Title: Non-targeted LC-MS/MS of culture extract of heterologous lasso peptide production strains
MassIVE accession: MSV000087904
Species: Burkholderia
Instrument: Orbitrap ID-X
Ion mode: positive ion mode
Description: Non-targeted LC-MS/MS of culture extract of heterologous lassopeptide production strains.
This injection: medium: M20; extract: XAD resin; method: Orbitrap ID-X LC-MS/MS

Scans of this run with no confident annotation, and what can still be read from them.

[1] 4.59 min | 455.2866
strong (>30%): 86.0964 [C5H12N+] 215.1394 [C10H19N2O3+] 243.1345 [C11H19N2O4+]
medium (5-30%): 70.0651 [C4H8N+] 72.0807 [C4H10N+] 185.1651 [C10H21N2O+] 197.1286 [C10H17N2O2+] 356.2188 [C17H30N3O5+ loss of C5H9NO]
weak (<5%): 102.0549 [C4H8NO2+]
Assignment: Likely formula C22H38N4O6 ([M+H]+, ion C22H39N4O6+). Likely class: Carboxylic acids and derivatives. Confidence 0.81.
Candidates for C22H38N4O6 [M+H]+, with the chance of each: 0.05 CCC(C)C1NC(=O)C(CCC(=O)O)NC(=O)C(C(C)CC)NC(=O)C(C(C)C)NC1=O (in silico) | 0.03 CCC(C)C1NC(=O)C(CCC(=O)O)NC(=O)C(C(C)C)NC(=O)C(C(C)CC)NC1=O (in silico) | 0.03 CCC(C)C1NC(=O)C(CCC(=O)O)NC(=O)C(CC(C)C)NC(=O)C(C(C)C)NC1=O (in silico) | 0.89 none of these

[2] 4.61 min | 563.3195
strong (>30%): 86.0963 [C5H12N+] 120.0807 [C8H10N+] 131.1179 [C6H15N2O+] 242.1502 [C11H20N3O3+] 322.1764 [C16H24N3O4+]
medium (5-30%): 84.0443 [C4H6NO+] 116.0704 [C5H10NO2+] 129.1023 [C6H13N2O+] 175.1079 [C7H15N2O3+] 177.1023 [C10H13N2O+] 192.1017 [C11H14NO2+] 205.0974 [C11H13N2O2+] 208.0971 [C11H14NO3+] 225.1236 [C11H17N2O3+] 389.2188 [C20H29N4O4+]
weak (<5%): 118.0862 [C5H12NO2+] 229.1183 [C10H17N2O4+] 276.1355 344.1832 563.3140 [precursor]
Assignment: Best ion formula, uncertain: C27H43N6O7+. Confidence 0.51.

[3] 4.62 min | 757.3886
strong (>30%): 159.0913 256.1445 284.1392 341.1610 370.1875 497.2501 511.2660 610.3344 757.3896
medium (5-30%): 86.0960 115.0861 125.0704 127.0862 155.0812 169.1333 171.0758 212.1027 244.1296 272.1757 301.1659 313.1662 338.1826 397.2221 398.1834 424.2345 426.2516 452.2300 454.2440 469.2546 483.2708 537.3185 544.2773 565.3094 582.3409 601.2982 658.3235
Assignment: By mass alone: 171.0758 C7H11N2O3+, 159.0913 C10H11N2+, 115.0861 C5H11N2O+, 86.0960 C5H12N+. Often a marker: 159.0913 (tryptophan immonium), 86.0960 (leucine or isoleucine immonium); isomers are possible. No formula scored well. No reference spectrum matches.

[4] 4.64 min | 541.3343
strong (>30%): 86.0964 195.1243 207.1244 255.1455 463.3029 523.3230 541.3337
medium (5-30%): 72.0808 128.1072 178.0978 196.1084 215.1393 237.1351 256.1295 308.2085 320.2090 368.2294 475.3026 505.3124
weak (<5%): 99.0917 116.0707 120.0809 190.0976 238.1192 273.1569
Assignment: Neutral losses: H2O to 523.3230, 2 H2O to 505.3124. By mass alone: 128.1072 C7H14NO+, 86.0964 C5H12N+, 72.0808 C4H10N+. Often a marker: 86.0964 (leucine or isoleucine immonium); isomers are possible. No formula scored well. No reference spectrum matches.

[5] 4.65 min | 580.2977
strong (>30%): 120.0808 [C8H10N+]
medium (5-30%): 86.0964 [C5H12N+] 136.0758 [C8H10NO+] 140.0705 [C7H10NO2+] 185.0924 [C8H13N2O3+] 191.1183 [C11H15N2O+] 195.0768 [C9H11N2O3+] 203.1396 [C9H19N2O3+] 213.0876 [C9H13N2O4+] 219.1137 [C12H15N2O2+] 221.1292 [C12H17N2O2+] 231.0984 [C9H15N2O5+] 247.1087 [C13H15N2O3+] 314.1515 318.1460 342.1464 360.1568 433.2446
weak (<5%): 84.0444 [C4H6NO+] 167.0819 [C8H11N2O2+] 203.1030 [C8H15N2O4+] 350.2089 378.1680 431.1953 [C26H27N2O4+]
Assignment: Best ion formula, uncertain: C27H42N5O9+. Confidence 0.60.

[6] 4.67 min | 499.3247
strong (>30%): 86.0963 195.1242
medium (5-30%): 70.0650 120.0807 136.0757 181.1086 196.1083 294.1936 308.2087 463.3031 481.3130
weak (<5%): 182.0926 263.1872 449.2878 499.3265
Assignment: Neutral losses: H2O to 481.3130, 2 H2O to 463.3031. By mass alone: 136.0757 C8H10NO+, 120.0807 C8H10N+, 86.0963 C5H12N+, 70.0650 C4H8N+. Often a marker: 86.0963 (leucine or isoleucine immonium), 70.0650 (proline immonium); isomers are possible. No formula scored well. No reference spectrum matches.

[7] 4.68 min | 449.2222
strong (>30%): 86.0964 [C5H12N+] 120.0808 [C8H10N+] 141.1022 [C7H13N2O+] 159.0917 [C10H11N2+]
medium (5-30%): 69.0699 [C5H9+] 70.0651 [C4H8N+] 113.1073 [C6H13N2+] 130.0652 [C9H8N+] 132.0808 [C9H10N+] 170.0602 187.0867 [C11H11N2O+] 199.1805 [C11H23N2O+] 223.1078 [C11H15N2O3+] 227.1759 [C12H23N2O2+] 233.1647 [C14H21N2O+] 272.1758 [C16H22N3O+] 300.1707 [C17H22N3O2+] 319.1109 [C16H19N2O3S+] 336.1370 [C16H22N3O3S+]
weak (<5%): 227.1538 [C15H19N2+]
Assignment: Tentatively CSCCC(NC(=O)C(Cc1c[nH]c2ccccc12)NC(=O)C(N)CC(C)C)C(=O)O or a related isomer (C22H32N4O4S, [M+H]+). Confidence 0.52.
Candidates for C22H32N4O4S [M+H]+, with the chance of each: 0.18 CCC(C)C(N)C(=O)NC(Cc1c[nH]c2ccccc12)C(=O)NC(CCSC)C(=O)O | 0.05 CSCCC(NC(=O)C(Cc1c[nH]c2ccccc12)NC(=O)C(N)CC(C)C)C(=O)O | 0.77 none of these

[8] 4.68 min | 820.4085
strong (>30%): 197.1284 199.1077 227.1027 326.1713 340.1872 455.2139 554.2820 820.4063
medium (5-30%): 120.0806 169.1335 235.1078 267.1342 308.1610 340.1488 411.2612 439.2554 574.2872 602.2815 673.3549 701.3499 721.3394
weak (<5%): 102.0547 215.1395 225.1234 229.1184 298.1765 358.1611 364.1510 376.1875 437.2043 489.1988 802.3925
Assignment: By mass alone: 169.1335 C9H17N2O+, 120.0806 C8H10N+. Often a marker: 120.0806 (phenylalanine immonium); isomers are possible. No formula scored well. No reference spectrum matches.
